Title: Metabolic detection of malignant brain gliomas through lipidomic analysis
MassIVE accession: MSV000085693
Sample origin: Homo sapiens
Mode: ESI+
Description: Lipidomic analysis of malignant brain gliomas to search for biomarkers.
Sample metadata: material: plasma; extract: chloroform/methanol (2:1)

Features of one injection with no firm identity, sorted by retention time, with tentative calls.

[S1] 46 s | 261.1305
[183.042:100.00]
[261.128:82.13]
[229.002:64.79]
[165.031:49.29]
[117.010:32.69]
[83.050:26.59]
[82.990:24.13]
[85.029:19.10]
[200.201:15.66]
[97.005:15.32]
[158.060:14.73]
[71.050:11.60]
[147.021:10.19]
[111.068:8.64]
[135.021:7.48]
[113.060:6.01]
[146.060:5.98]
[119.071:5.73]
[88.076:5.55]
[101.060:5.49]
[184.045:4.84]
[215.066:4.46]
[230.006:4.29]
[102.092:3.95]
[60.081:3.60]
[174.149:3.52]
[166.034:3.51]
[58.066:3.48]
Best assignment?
By mass alone: 119.071 C5H11O3+, 83.050 C5H7O+, 71.050 C4H7O+.

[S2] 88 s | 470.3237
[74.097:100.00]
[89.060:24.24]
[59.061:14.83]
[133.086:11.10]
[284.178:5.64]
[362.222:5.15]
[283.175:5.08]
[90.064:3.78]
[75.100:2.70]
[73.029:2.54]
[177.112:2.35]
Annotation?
By mass alone: 89.060 C4H9O2+, 74.097 C4H12N+, 59.061 C2H7N2+. Possible markers: 89.060 (polyethylene glycol unit).

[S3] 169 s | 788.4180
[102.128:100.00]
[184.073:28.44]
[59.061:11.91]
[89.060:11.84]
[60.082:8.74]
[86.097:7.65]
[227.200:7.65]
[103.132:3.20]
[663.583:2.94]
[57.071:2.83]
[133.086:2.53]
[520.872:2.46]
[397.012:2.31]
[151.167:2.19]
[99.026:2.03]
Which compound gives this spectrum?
By mass alone: 102.128 C6H16N+, 89.060 C4H9O2+, 86.097 C5H12N+, 60.082 C3H10N+, 59.061 C2H7N2+.
